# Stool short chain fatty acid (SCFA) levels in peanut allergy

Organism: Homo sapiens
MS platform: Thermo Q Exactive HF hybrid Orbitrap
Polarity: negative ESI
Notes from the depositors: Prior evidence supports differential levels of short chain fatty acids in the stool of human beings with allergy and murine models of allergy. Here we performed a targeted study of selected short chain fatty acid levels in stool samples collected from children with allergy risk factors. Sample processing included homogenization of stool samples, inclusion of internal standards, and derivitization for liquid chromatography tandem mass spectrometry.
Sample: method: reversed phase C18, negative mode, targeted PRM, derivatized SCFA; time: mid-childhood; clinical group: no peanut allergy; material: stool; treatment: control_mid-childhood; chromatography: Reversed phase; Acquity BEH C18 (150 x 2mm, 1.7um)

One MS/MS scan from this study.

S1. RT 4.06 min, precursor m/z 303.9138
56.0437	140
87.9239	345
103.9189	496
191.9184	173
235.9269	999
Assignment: Reads as inorganic or metal-containing ion.
